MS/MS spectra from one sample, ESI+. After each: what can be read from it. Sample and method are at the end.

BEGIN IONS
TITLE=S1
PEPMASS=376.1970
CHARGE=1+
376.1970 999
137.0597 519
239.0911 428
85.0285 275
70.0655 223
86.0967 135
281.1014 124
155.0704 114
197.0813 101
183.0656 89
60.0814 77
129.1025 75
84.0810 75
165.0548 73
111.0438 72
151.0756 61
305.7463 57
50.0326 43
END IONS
Composition C17H30NO8+; not identified further. This scan alone may not settle the call. Confidence 0.94. RT 0.6 min.
Peak formulas, by exact mass: 376.1970: C17H30NO8+ (precursor); 281.1014: C14H17O6+; 197.0813: C10H13O4+; 183.0656: C9H11O4+; 165.0548: C9H9O3+; 155.0704: C8H11O3+; 151.0756: C9H11O2+; 137.0597: C8H9O2+; 111.0438: C6H7O2+; 86.0967: C5H12N+; 85.0285: C4H5O2+; 84.0810: C5H10N+; 70.0655: C4H8N+; 60.0814: C3H10N+

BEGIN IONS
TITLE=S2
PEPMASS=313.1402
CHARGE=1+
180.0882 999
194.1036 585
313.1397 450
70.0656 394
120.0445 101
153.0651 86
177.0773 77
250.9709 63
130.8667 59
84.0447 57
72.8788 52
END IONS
Candidate ion formulas, none certain: C15H25N2OS2+ (score 0.18, explains 76%). Small ions: 84.0447 C4H6NO+, 70.0656 C4H8N+. Often a marker: 70.0656 (proline immonium); isomers are possible. RT 0.6 min.

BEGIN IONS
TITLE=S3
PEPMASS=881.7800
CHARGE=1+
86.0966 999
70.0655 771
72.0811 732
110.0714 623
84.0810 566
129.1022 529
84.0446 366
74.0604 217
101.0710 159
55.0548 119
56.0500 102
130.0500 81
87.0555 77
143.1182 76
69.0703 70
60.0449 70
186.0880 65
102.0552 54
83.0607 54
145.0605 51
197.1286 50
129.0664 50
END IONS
Small ions: 145.0605 C5H9N2O3+, 143.1182 C7H15N2O+, 130.0500 C5H8NO3+, 129.1022 C6H13N2O+, 110.0714 C5H8N3+, 102.0552 C4H8NO2+, 101.0710 C4H9N2O+, 87.0555 C3H7N2O+, 86.0966 C5H12N+, 84.0810 C5H10N+, 84.0446 C4H6NO+, 83.0607 C4H7N2+, 74.0604 C3H8NO+, 72.0811 C4H10N+, 70.0655 C4H8N+, 69.0703 C5H9+, 60.0449 C2H6NO+, 56.0500 C3H6N+, 55.0548 C4H7+. Often a marker: 110.0714 (histidine immonium), 86.0966 (leucine or isoleucine immonium), 84.0810 (lysine or pipecolate immonium); isomers are possible. RT 3.7 min.

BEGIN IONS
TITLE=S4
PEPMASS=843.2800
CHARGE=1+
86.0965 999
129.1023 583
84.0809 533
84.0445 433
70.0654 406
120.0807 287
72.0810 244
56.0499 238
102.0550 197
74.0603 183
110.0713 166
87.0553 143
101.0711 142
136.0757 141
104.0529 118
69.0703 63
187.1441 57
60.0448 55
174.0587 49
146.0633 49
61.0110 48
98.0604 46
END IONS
Small ions: 136.0757 C8H10NO+, 129.1023 C6H13N2O+, 120.0807 C8H10N+, 110.0713 C5H8N3+, 102.0550 C4H8NO2+, 101.0711 C4H9N2O+, 87.0553 C3H7N2O+, 86.0965 C5H12N+, 84.0809 C5H10N+, 84.0445 C4H6NO+, 74.0603 C3H8NO+, 72.0810 C4H10N+, 70.0654 C4H8N+, 69.0703 C5H9+, 60.0448 C2H6NO+, 56.0499 C3H6N+. Often a marker: 120.0807 (phenylalanine immonium), 110.0713 (histidine immonium), 86.0965 (leucine or isoleucine immonium); isomers are possible. RT 4.0 min.

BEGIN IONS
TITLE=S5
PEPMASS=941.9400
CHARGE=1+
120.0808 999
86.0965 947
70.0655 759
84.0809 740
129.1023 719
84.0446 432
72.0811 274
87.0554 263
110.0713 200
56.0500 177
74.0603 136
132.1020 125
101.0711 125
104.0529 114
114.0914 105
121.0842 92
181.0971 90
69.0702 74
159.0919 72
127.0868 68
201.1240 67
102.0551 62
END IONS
Small ions: 159.0919 C10H11N2+, 132.1020 C6H14NO2+, 129.1023 C6H13N2O+, 127.0868 C6H11N2O+, 120.0808 C8H10N+, 114.0914 C6H12NO+, 110.0713 C5H8N3+, 102.0551 C4H8NO2+, 101.0711 C4H9N2O+, 87.0554 C3H7N2O+, 86.0965 C5H12N+, 84.0809 C5H10N+, 84.0446 C4H6NO+, 74.0603 C3H8NO+, 72.0811 C4H10N+, 70.0655 C4H8N+, 69.0702 C5H9+, 56.0500 C3H6N+. Often a marker: 120.0808 (phenylalanine immonium), 110.0713 (histidine immonium), 86.0965 (leucine or isoleucine immonium); isomers are possible. RT 4.1 min.

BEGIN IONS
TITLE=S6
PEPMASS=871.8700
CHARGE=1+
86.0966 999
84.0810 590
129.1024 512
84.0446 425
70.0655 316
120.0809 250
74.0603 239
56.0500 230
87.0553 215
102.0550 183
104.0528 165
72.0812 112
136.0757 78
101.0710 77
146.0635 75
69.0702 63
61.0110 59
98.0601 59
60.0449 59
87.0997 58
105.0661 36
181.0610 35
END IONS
Small ions: 136.0757 C8H10NO+, 129.1024 C6H13N2O+, 120.0809 C8H10N+, 102.0550 C4H8NO2+, 101.0710 C4H9N2O+, 98.0601 C5H8NO+, 87.0553 C3H7N2O+, 86.0966 C5H12N+, 84.0810 C5H10N+, 84.0446 C4H6NO+, 74.0603 C3H8NO+, 72.0812 C4H10N+, 70.0655 C4H8N+, 69.0702 C5H9+, 60.0449 C2H6NO+, 56.0500 C3H6N+. Often a marker: 120.0809 (phenylalanine immonium), 86.0966 (leucine or isoleucine immonium), 84.0810 (lysine or pipecolate immonium); isomers are possible. RT 4.2 min.

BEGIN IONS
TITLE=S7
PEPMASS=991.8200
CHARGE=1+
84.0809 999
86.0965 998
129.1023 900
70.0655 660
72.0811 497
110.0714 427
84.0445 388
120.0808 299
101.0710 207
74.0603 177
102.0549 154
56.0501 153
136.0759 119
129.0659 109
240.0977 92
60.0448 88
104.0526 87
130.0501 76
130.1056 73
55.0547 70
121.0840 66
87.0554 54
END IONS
Small ions: 136.0759 C8H10NO+, 130.0501 C5H8NO3+, 129.1023 C6H13N2O+, 129.0659 C5H9N2O2+, 120.0808 C8H10N+, 110.0714 C5H8N3+, 102.0549 C4H8NO2+, 101.0710 C4H9N2O+, 87.0554 C3H7N2O+, 86.0965 C5H12N+, 84.0809 C5H10N+, 84.0445 C4H6NO+, 74.0603 C3H8NO+, 72.0811 C4H10N+, 70.0655 C4H8N+, 60.0448 C2H6NO+, 56.0501 C3H6N+, 55.0547 C4H7+. Often a marker: 120.0808 (phenylalanine immonium), 110.0714 (histidine immonium), 86.0965 (leucine or isoleucine immonium); isomers are possible. RT 4.3 min.

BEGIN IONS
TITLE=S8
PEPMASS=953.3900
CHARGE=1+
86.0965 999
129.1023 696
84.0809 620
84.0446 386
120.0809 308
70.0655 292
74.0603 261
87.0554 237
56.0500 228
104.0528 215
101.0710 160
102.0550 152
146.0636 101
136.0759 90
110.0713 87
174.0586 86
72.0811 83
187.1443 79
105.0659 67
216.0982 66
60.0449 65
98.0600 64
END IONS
Small ions: 136.0759 C8H10NO+, 129.1023 C6H13N2O+, 120.0809 C8H10N+, 110.0713 C5H8N3+, 105.0659 C3H9N2O2+, 102.0550 C4H8NO2+, 101.0710 C4H9N2O+, 98.0600 C5H8NO+, 87.0554 C3H7N2O+, 86.0965 C5H12N+, 84.0809 C5H10N+, 84.0446 C4H6NO+, 74.0603 C3H8NO+, 72.0811 C4H10N+, 70.0655 C4H8N+, 60.0449 C2H6NO+, 56.0500 C3H6N+. Often a marker: 120.0809 (phenylalanine immonium), 86.0965 (leucine or isoleucine immonium), 84.0809 (lysine or pipecolate immonium); isomers are possible. RT 4.3 min.

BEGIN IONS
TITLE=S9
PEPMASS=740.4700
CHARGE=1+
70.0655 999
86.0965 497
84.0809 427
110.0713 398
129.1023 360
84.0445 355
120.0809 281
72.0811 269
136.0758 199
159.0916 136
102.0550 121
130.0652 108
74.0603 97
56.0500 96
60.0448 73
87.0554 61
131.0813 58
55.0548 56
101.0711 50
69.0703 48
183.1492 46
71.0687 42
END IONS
Candidate ion formulas, none certain: C38H66N3O11+ (score 0.18, explains 100%). Small ions: 159.0916 C10H11N2+, 136.0758 C8H10NO+, 131.0813 C5H11N2O2+, 130.0652 C9H8N+, 129.1023 C6H13N2O+, 120.0809 C8H10N+, 110.0713 C5H8N3+, 102.0550 C4H8NO2+, 101.0711 C4H9N2O+, 87.0554 C3H7N2O+, 86.0965 C5H12N+, 84.0809 C5H10N+, 84.0445 C4H6NO+, 74.0603 C3H8NO+, 72.0811 C4H10N+, 70.0655 C4H8N+, 60.0448 C2H6NO+, 56.0500 C3H6N+, 55.0548 C4H7+. Often a marker: 136.0758 (tyrosine immonium), 120.0809 (phenylalanine immonium), 110.0713 (histidine immonium); isomers are possible. RT 4.5 min.

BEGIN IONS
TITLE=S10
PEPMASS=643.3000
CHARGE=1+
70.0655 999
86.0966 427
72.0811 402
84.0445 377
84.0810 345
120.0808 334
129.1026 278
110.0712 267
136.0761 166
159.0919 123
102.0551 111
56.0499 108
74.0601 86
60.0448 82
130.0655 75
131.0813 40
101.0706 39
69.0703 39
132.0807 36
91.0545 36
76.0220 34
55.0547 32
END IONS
Small ions: 159.0919 C10H11N2+, 136.0761 C8H10NO+, 130.0655 C9H8N+, 129.1026 C6H13N2O+, 120.0808 C8H10N+, 110.0712 C5H8N3+, 102.0551 C4H8NO2+, 86.0966 C5H12N+, 84.0810 C5H10N+, 84.0445 C4H6NO+, 74.0601 C3H8NO+, 72.0811 C4H10N+, 70.0655 C4H8N+, 60.0448 C2H6NO+, 56.0499 C3H6N+. Often a marker: 136.0761 (tyrosine immonium), 120.0808 (phenylalanine immonium), 110.0712 (histidine immonium); isomers are possible. RT 4.5 min.

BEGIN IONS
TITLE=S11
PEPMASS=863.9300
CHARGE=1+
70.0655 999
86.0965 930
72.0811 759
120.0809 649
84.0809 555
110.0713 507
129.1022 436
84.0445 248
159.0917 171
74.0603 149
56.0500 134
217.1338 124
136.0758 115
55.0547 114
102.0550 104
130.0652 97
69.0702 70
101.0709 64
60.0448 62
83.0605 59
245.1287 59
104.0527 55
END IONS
Small ions: 159.0917 C10H11N2+, 136.0758 C8H10NO+, 130.0652 C9H8N+, 129.1022 C6H13N2O+, 120.0809 C8H10N+, 110.0713 C5H8N3+, 102.0550 C4H8NO2+, 101.0709 C4H9N2O+, 86.0965 C5H12N+, 84.0809 C5H10N+, 84.0445 C4H6NO+, 83.0605 C4H7N2+, 74.0603 C3H8NO+, 72.0811 C4H10N+, 70.0655 C4H8N+, 69.0702 C5H9+, 60.0448 C2H6NO+, 56.0500 C3H6N+, 55.0547 C4H7+. Often a marker: 159.0917 (tryptophan immonium), 120.0809 (phenylalanine immonium), 110.0713 (histidine immonium); isomers are possible. RT 4.5 min.

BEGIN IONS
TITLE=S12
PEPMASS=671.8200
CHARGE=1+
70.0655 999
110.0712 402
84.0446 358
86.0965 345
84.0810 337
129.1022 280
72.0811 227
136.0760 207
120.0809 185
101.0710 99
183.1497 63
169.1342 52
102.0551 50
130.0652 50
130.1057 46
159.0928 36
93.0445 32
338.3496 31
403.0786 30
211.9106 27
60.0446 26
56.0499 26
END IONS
Small ions: 169.1342 C9H17N2O+, 136.0760 C8H10NO+, 129.1022 C6H13N2O+, 120.0809 C8H10N+, 110.0712 C5H8N3+, 102.0551 C4H8NO2+, 101.0710 C4H9N2O+, 86.0965 C5H12N+, 84.0810 C5H10N+, 84.0446 C4H6NO+, 72.0811 C4H10N+, 70.0655 C4H8N+. Often a marker: 136.0760 (tyrosine immonium), 120.0809 (phenylalanine immonium), 110.0712 (histidine immonium); isomers are possible. RT 4.6 min.

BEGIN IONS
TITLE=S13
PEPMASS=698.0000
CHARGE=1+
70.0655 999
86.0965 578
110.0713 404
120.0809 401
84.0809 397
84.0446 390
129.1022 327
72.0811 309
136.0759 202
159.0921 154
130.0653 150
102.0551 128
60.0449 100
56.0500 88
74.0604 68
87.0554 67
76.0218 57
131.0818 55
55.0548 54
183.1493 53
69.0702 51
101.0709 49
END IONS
Small ions: 159.0921 C10H11N2+, 136.0759 C8H10NO+, 131.0818 C5H11N2O2+, 130.0653 C9H8N+, 129.1022 C6H13N2O+, 120.0809 C8H10N+, 110.0713 C5H8N3+, 102.0551 C4H8NO2+, 87.0554 C3H7N2O+, 86.0965 C5H12N+, 84.0809 C5H10N+, 84.0446 C4H6NO+, 74.0604 C3H8NO+, 72.0811 C4H10N+, 70.0655 C4H8N+, 69.0702 C5H9+, 60.0449 C2H6NO+, 56.0500 C3H6N+, 55.0548 C4H7+. Often a marker: 159.0921 (tryptophan immonium), 136.0759 (tyrosine immonium), 130.0653 (indole methylene); isomers are possible. RT 4.6 min.

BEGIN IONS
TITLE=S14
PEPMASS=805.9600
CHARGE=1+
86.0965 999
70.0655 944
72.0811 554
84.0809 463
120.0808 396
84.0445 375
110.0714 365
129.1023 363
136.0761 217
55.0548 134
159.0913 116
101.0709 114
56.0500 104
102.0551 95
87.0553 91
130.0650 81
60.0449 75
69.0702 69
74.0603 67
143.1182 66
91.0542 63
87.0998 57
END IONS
Small ions: 159.0913 C10H11N2+, 143.1182 C7H15N2O+, 136.0761 C8H10NO+, 130.0650 C9H8N+, 129.1023 C6H13N2O+, 120.0808 C8H10N+, 110.0714 C5H8N3+, 102.0551 C4H8NO2+, 101.0709 C4H9N2O+, 91.0542 C7H7+, 87.0553 C3H7N2O+, 86.0965 C5H12N+, 84.0809 C5H10N+, 84.0445 C4H6NO+, 74.0603 C3H8NO+, 72.0811 C4H10N+, 70.0655 C4H8N+, 69.0702 C5H9+, 60.0449 C2H6NO+, 56.0500 C3H6N+, 55.0548 C4H7+. Often a marker: 136.0761 (tyrosine immonium), 120.0808 (phenylalanine immonium), 110.0714 (histidine immonium); isomers are possible. RT 4.6 min.

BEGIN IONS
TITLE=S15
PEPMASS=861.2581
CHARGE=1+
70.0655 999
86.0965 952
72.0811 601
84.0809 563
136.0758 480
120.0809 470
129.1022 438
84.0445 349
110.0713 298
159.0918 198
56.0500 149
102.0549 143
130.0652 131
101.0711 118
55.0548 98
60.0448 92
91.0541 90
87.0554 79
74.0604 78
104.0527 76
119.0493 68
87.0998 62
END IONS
Small ions: 159.0918 C10H11N2+, 136.0758 C8H10NO+, 130.0652 C9H8N+, 129.1022 C6H13N2O+, 120.0809 C8H10N+, 110.0713 C5H8N3+, 102.0549 C4H8NO2+, 101.0711 C4H9N2O+, 91.0541 C7H7+, 87.0554 C3H7N2O+, 86.0965 C5H12N+, 84.0809 C5H10N+, 84.0445 C4H6NO+, 74.0604 C3H8NO+, 72.0811 C4H10N+, 70.0655 C4H8N+, 60.0448 C2H6NO+, 56.0500 C3H6N+, 55.0548 C4H7+. Often a marker: 159.0918 (tryptophan immonium), 136.0758 (tyrosine immonium), 120.0809 (phenylalanine immonium); isomers are possible. RT 4.6 min.

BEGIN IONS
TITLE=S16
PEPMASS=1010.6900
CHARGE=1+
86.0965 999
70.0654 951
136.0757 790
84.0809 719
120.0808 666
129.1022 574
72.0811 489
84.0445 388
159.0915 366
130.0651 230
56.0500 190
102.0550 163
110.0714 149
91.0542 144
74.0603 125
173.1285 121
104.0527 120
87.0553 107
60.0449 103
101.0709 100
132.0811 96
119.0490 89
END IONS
Small ions: 173.1285 C8H17N2O2+, 159.0915 C10H11N2+, 136.0757 C8H10NO+, 132.0811 C9H10N+, 130.0651 C9H8N+, 129.1022 C6H13N2O+, 120.0808 C8H10N+, 110.0714 C5H8N3+, 102.0550 C4H8NO2+, 101.0709 C4H9N2O+, 91.0542 C7H7+, 87.0553 C3H7N2O+, 86.0965 C5H12N+, 84.0809 C5H10N+, 84.0445 C4H6NO+, 74.0603 C3H8NO+, 72.0811 C4H10N+, 70.0654 C4H8N+, 60.0449 C2H6NO+, 56.0500 C3H6N+. Often a marker: 159.0915 (tryptophan immonium), 136.0757 (tyrosine immonium), 130.0651 (indole methylene); isomers are possible. RT 4.7 min.

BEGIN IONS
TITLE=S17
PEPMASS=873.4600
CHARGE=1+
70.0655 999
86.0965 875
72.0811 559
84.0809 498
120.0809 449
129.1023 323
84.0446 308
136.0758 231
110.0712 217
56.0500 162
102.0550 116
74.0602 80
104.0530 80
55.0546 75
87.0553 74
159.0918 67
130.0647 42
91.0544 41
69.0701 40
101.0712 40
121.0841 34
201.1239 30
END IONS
Small ions: 159.0918 C10H11N2+, 136.0758 C8H10NO+, 129.1023 C6H13N2O+, 120.0809 C8H10N+, 110.0712 C5H8N3+, 102.0550 C4H8NO2+, 87.0553 C3H7N2O+, 86.0965 C5H12N+, 84.0809 C5H10N+, 84.0446 C4H6NO+, 74.0602 C3H8NO+, 72.0811 C4H10N+, 70.0655 C4H8N+, 56.0500 C3H6N+, 55.0546 C4H7+. Often a marker: 136.0758 (tyrosine immonium), 120.0809 (phenylalanine immonium), 110.0712 (histidine immonium); isomers are possible. RT 4.9 min.

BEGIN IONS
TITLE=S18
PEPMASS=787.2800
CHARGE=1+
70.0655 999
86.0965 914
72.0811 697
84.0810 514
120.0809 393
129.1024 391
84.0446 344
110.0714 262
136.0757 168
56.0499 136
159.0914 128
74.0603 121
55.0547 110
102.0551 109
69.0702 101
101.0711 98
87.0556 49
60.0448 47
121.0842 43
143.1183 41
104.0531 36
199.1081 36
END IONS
Small ions: 159.0914 C10H11N2+, 136.0757 C8H10NO+, 129.1024 C6H13N2O+, 120.0809 C8H10N+, 110.0714 C5H8N3+, 102.0551 C4H8NO2+, 101.0711 C4H9N2O+, 86.0965 C5H12N+, 84.0810 C5H10N+, 84.0446 C4H6NO+, 74.0603 C3H8NO+, 72.0811 C4H10N+, 70.0655 C4H8N+, 69.0702 C5H9+, 56.0499 C3H6N+, 55.0547 C4H7+. Often a marker: 136.0757 (tyrosine immonium), 120.0809 (phenylalanine immonium), 110.0714 (histidine immonium); isomers are possible. RT 4.9 min.

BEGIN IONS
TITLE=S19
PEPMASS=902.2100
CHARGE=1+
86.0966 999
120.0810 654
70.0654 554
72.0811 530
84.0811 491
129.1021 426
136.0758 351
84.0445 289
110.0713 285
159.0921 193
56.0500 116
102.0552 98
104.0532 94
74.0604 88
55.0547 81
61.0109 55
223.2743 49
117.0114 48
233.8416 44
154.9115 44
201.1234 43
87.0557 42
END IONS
Small ions: 159.0921 C10H11N2+, 136.0758 C8H10NO+, 129.1021 C6H13N2O+, 120.0810 C8H10N+, 110.0713 C5H8N3+, 102.0552 C4H8NO2+, 86.0966 C5H12N+, 84.0811 C5H10N+, 84.0445 C4H6NO+, 74.0604 C3H8NO+, 72.0811 C4H10N+, 70.0654 C4H8N+, 56.0500 C3H6N+, 55.0547 C4H7+. Often a marker: 159.0921 (tryptophan immonium), 136.0758 (tyrosine immonium), 120.0810 (phenylalanine immonium); isomers are possible. RT 5.7 min.

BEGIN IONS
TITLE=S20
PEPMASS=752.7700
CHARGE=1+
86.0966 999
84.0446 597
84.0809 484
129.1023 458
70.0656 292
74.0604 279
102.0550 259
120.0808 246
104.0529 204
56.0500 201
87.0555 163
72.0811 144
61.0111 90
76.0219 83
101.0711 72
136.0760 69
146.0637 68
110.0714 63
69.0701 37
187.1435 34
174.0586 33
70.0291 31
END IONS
Small ions: 136.0760 C8H10NO+, 129.1023 C6H13N2O+, 120.0808 C8H10N+, 110.0714 C5H8N3+, 102.0550 C4H8NO2+, 101.0711 C4H9N2O+, 87.0555 C3H7N2O+, 86.0966 C5H12N+, 84.0809 C5H10N+, 84.0446 C4H6NO+, 74.0604 C3H8NO+, 72.0811 C4H10N+, 70.0656 C4H8N+, 56.0500 C3H6N+. Often a marker: 120.0808 (phenylalanine immonium), 86.0966 (leucine or isoleucine immonium), 84.0809 (lysine or pipecolate immonium); isomers are possible. RT 12.0 min.

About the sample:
Organism or sample type: Mus musculus
Instrument: Q Exactive
This injection: method: reverse phase C18, positive ESI, Q Exactive; material: liver; extract: methanol-water (1:1)
Study: ABX 3D Mouse Plates 1-16
Accession: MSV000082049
